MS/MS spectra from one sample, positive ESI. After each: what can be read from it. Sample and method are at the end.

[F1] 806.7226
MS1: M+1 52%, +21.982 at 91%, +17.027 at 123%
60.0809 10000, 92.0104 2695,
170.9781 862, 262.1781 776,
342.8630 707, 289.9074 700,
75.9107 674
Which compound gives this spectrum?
Tentative composition C50H96NO6+. (p = 0.50). RT 1420 s. Energy setting: 30.

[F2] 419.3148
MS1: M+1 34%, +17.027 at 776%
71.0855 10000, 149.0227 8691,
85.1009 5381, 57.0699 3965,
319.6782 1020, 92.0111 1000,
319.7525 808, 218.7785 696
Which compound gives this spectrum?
Likely formula C26H42O4 ([M+H]+, ion C26H43O4+). (p = 0.97). RT 1421 s. Energy setting: 30.
Candidates for C26H42O4 [M+H]+, with the chance of each: 30% Diisononyl phthalate, CC(C)CCCCCCOC(=O)c1ccccc1C(=O)OCCCCCCC(C)C; 5% Bis(3,5,5-trimethylhexyl) phthalate, CC(CCOC(=O)c1ccccc1C(=O)OCCC(C)CC(C)(C)C)CC(C)(C)C; 3% bis(2,4-dimethylheptyl) benzene-1,2-dicarboxylate, CCCC(C)CC(C)COC(=O)c1ccccc1C(=O)OCC(C)CC(C)CCC; 62% not listed
Annotated peaks: 57.0699 = C4H9+; 71.0855 = C5H11+; 85.1009 = C6H13+; 149.0227 = C8H5O3+

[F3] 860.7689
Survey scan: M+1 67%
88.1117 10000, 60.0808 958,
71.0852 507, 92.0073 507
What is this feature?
Tentative composition C54H102NO6+. (p = 0.80). RT 1421 s. Energy setting: 30.
Annotated peaks: 71.0852 = C5H11+

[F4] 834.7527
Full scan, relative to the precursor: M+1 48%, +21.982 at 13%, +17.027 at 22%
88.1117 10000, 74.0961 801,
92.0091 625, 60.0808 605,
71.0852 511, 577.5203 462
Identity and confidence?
Tentative composition C52H100NO6+. (p = 0.88). RT 1421 s. Energy setting: 30.
Annotated peaks: 71.0852 = C5H11+

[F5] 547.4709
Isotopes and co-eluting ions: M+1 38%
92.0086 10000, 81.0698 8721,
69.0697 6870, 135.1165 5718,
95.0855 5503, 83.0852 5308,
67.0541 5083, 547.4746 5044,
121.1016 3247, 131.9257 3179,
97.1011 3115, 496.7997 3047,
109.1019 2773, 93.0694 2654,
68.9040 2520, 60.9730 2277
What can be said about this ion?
By mass alone: 135.1165 C10H15+, 97.1011 C7H13+, 95.0855 C7H11+, 93.0694 C7H9+, 83.0852 C6H11+, 81.0698 C6H9+, 69.0697 C5H9+, 67.0541 C5H7+. RT 1421 s. Energy setting: 30.

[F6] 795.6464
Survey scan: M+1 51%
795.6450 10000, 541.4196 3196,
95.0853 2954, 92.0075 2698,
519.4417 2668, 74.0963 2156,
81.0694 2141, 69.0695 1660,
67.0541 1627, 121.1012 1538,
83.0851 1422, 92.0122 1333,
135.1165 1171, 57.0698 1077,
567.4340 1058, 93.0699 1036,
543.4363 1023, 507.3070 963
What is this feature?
Likely formula C49H88O6 ([M+Na]+, ion C49H88NaO6+). (p = 0.92). RT 1422 s. Energy setting: 30.
Annotated peaks: 57.0698 = C4H9+; 67.0541 = C5H7+; 69.0695 = C5H9+; 81.0694 = C6H9+; 83.0851 = C6H11+; 93.0699 = C7H9+; 95.0853 = C7H11+; 121.1012 = C9H13+; 135.1165 = C10H15+; 541.4196 = C33H58NaO4+; 543.4363 = C33H60NaO4+; 795.6450 = precursor

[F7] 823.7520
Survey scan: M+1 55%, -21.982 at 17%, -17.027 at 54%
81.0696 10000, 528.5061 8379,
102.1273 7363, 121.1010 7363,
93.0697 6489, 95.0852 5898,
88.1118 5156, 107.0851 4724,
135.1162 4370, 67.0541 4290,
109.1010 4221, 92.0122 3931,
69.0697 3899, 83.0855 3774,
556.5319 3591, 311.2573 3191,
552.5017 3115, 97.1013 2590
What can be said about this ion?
By mass alone: 135.1162 C10H15+, 121.1010 C9H13+, 109.1010 C8H13+, 107.0851 C8H11+, 102.1273 C6H16N+, 97.1013 C7H13+, 95.0852 C7H11+, 93.0697 C7H9+, 88.1118 C5H14N+, 83.0855 C6H11+, 81.0696 C6H9+, 69.0697 C5H9+, 67.0541 C5H7+. RT 1423 s. Energy setting: 30.

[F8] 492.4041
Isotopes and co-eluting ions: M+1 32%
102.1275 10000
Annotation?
Tentative composition C30H54NO4+. (p = 0.81). RT 1424 s. Energy setting: 30.

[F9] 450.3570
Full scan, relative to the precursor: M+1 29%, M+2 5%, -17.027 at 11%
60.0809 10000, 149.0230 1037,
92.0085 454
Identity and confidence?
Ion formula C27H48NO4+; adduct and structure open. This scan alone may not settle the call. (p = 0.95). RT 1424 s. Energy setting: 30.
Annotated peaks: 60.0809 = C3H10N+; 149.0230 = C8H5O3+

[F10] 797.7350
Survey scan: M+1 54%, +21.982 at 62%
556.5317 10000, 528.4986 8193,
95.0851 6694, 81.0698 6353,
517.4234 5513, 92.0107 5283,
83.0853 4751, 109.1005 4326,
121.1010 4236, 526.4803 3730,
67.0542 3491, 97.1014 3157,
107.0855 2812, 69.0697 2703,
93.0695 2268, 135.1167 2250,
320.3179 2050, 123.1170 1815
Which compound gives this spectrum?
By mass alone: 135.1167 C10H15+, 123.1170 C9H15+, 121.1010 C9H13+, 109.1005 C8H13+, 107.0855 C8H11+, 97.1014 C7H13+, 95.0851 C7H11+, 93.0695 C7H9+, 83.0853 C6H11+, 81.0698 C6H9+, 69.0697 C5H9+, 67.0542 C5H7+. RT 1425 s. Energy setting: 30.

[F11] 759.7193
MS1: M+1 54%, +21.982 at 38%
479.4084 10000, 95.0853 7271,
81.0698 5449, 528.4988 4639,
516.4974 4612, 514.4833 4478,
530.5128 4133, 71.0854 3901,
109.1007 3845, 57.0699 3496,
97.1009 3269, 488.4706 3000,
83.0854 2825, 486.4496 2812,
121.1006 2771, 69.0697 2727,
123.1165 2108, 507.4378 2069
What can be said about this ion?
By mass alone: 123.1165 C9H15+, 121.1006 C9H13+, 109.1007 C8H13+, 97.1009 C7H13+, 95.0853 C7H11+, 83.0854 C6H11+, 81.0698 C6H9+, 71.0854 C5H11+, 69.0697 C5H9+, 57.0699 C4H9+. RT 1425 s. Energy setting: 30.

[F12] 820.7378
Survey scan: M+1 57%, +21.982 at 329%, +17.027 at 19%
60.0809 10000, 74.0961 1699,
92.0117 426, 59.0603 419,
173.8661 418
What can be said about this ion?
Tentative composition C51H98NO6+. This scan alone may not settle the call. (p = 0.76). RT 1426 s. Energy setting: 30.

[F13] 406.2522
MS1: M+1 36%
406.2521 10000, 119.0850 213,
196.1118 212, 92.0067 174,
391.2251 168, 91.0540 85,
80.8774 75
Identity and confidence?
Tentatively diAMS, CC(C)(c1ccccc1)c1ccc(Nc2ccc(C(C)(C)c3ccccc3)cc2)cc1 (C30H31N, [M+H]+). (p = 0.68). RT 1427 s. Energy setting: 30.
Candidates for C30H31N [M+H]+, with the chance of each: 68% diAMS, CC(C)(c1ccccc1)c1ccc(Nc2ccc(C(C)(C)c3ccccc3)cc2)cc1; 32% not listed
Annotated peaks: 91.0540 = C7H7+; 119.0850 = C9H11+; 196.1118 = C14H14N+; 406.2521 = precursor

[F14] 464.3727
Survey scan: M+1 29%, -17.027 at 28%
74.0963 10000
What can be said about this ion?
Tentative composition C28H50NO4+. (p = 0.78). RT 1427 s. Energy setting: 30.
Annotated peaks: 74.0963 = C4H12N+

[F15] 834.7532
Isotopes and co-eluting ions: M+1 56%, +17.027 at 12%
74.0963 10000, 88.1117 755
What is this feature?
Tentative composition C52H100NO6+. (p = 0.84). RT 1428 s. Energy setting: 30.

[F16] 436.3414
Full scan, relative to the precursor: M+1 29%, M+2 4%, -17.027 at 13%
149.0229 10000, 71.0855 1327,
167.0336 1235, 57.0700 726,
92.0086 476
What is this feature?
Likely formula C26H42O4 ([M+NH4]+, ion C26H46NO4+). (p = 0.93). RT 1429 s. Energy setting: 30.
Candidates for C26H42O4 [M+NH4]+, with the chance of each: 11% Dinonyl phthalate, CCCCCCCCCOC(=O)c1ccccc1C(=O)OCCCCCCCCC; 5% Octyl decyl phthalate, CCCCCCCCCCOC(=O)c1ccccc1C(=O)OCCCCCCCC; 4% 1-O-heptyl 2-O-undecyl benzene-1,2-dicarboxylate, CCCCCCCCCCCOC(=O)c1ccccc1C(=O)OCCCCCCC; 3% bis(2-ethylheptyl) benzene-1,2-dicarboxylate, CCCCCC(CC)COC(=O)c1ccccc1C(=O)OCC(CC)CCCCC; 77% not listed
Annotated peaks: 57.0700 = C4H9+; 71.0855 = C5H11+; 149.0229 = C8H5O3+; 167.0336 = C8H7O4+

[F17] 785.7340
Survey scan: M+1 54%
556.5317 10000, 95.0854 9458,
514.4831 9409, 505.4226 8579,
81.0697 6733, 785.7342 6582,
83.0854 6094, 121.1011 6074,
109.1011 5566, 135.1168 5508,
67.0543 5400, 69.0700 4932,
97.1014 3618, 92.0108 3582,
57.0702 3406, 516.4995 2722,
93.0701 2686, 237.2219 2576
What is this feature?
By mass alone: 135.1168 C10H15+, 121.1011 C9H13+, 109.1011 C8H13+, 97.1014 C7H13+, 95.0854 C7H11+, 93.0701 C7H9+, 83.0854 C6H11+, 81.0697 C6H9+, 69.0700 C5H9+, 67.0543 C5H7+, 57.0702 C4H9+. RT 1430 s. Energy setting: 30.

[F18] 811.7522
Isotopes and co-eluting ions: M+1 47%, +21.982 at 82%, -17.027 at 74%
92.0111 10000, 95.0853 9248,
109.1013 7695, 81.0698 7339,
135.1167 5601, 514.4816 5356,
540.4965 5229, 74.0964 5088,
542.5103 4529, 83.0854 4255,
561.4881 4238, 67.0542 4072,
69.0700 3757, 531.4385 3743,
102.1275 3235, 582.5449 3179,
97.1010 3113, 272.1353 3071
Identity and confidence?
By mass alone: 135.1167 C10H15+, 109.1013 C8H13+, 102.1275 C6H16N+, 97.1010 C7H13+, 95.0853 C7H11+, 83.0854 C6H11+, 81.0698 C6H9+, 74.0964 C4H12N+, 69.0700 C5H9+, 67.0542 C5H7+. RT 1430 s. Energy setting: 30.

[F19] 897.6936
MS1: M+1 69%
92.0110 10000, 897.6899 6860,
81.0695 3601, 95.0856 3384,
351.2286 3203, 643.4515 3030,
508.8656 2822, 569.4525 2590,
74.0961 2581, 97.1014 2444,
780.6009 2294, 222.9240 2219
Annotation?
Tentative composition C57H94NaO6+. RT 1430 s. Energy setting: 30.
Annotated peaks: 81.0695 = C6H9+; 95.0856 = C7H11+; 97.1014 = C7H13+; 351.2286 = C22H32NaO2+; 569.4525 = C35H62NaO4+; 780.6009 = C51H81NaO4+•; 897.6899 = precursor

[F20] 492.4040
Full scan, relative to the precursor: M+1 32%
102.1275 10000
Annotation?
Tentative composition C30H54NO4+. (p = 0.81). RT 1431 s. Energy setting: 30.

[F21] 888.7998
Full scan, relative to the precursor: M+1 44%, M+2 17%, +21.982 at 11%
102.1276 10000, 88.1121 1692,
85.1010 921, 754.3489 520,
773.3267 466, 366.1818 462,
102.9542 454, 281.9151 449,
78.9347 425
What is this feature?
Tentative composition C56H106NO6+. (p = 0.79). RT 1431 s. Energy setting: 30.
Annotated peaks: 85.1010 = C6H13+

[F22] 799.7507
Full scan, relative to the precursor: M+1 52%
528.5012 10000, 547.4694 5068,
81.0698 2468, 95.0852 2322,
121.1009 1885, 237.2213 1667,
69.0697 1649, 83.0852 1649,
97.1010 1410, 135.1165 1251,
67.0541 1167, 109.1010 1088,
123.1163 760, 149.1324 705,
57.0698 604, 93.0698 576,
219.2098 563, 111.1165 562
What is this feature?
By mass alone: 149.1324 C11H17+, 135.1165 C10H15+, 123.1163 C9H15+, 121.1009 C9H13+, 111.1165 C8H15+, 109.1010 C8H13+, 97.1010 C7H13+, 95.0852 C7H11+, 93.0698 C7H9+, 83.0852 C6H11+, 81.0698 C6H9+, 69.0697 C5H9+, 67.0541 C5H7+, 57.0698 C4H9+. RT 1433 s. Energy setting: 30.

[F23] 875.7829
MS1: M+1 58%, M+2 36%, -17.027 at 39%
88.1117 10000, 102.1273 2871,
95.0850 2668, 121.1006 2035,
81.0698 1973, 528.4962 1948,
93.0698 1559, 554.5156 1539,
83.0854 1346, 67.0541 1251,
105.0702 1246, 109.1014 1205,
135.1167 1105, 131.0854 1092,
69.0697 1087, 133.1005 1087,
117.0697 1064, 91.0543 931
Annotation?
Tentative composition C54H103N2O6+. Another ion of the same compound would help confirm this. (p = 0.60). RT 1433 s. Energy setting: 30.
Annotated peaks: 67.0541 = C5H7+; 69.0697 = C5H9+; 81.0698 = C6H9+; 83.0854 = C6H11+; 88.1117 = C5H14N+; 91.0543 = C7H7+; 93.0698 = C7H9+; 95.0850 = C7H11+; 102.1273 = C6H16N+; 105.0702 = C8H9+; 109.1014 = C8H13+; 117.0697 = C9H9+; 121.1006 = C9H13+; 131.0854 = C10H11+; 133.1005 = C10H13+; 135.1167 = C10H15+; 528.4962 = C32H66NO4+; 554.5156 = C37H66N2O+•

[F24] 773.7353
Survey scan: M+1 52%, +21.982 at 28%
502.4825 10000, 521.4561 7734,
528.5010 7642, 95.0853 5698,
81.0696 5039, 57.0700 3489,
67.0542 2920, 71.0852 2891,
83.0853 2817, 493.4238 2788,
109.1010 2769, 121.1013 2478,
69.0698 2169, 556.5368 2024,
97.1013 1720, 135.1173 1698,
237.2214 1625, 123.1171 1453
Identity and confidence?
By mass alone: 121.1013 C9H13+, 109.1010 C8H13+, 97.1013 C7H13+, 95.0853 C7H11+, 83.0853 C6H11+, 81.0696 C6H9+, 71.0852 C5H11+, 69.0698 C5H9+, 67.0542 C5H7+, 57.0700 C4H9+. RT 1434 s. Energy setting: 30.

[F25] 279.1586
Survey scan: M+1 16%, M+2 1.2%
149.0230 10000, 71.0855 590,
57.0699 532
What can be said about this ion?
Tentatively MEHP, CCCCC(CC)COC(=O)c1ccccc1C(=O)O (C16H22O4, [M+H]+). Class: Benzene and substituted derivatives. (p = 0.66). RT 1434 s. Energy setting: 30.
Candidates for C16H22O4 [M+H]+, with the chance of each: 66% MEHP, CCCCC(CC)COC(=O)c1ccccc1C(=O)O; 4% Octyl hydrogen phthalate, CCCCCCCCOC(=O)c1ccccc1C(=O)O; 30% not listed
Annotated peaks: 57.0699 = C4H9+; 71.0855 = C5H11+; 149.0230 = C8H5O3+

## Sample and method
Species: Mus musculus
Instrument: Thermo Q Exactive Orbitrap
Sample metadata: treatment: iso-FA 16:0[D7] tracer; material: differentiated adipocytes (cultured cells); strain: 3T3-L1; dose: 100 uM; cobalamin: 500 nM; genotype: Bckdha knockout; time: 96 h
Data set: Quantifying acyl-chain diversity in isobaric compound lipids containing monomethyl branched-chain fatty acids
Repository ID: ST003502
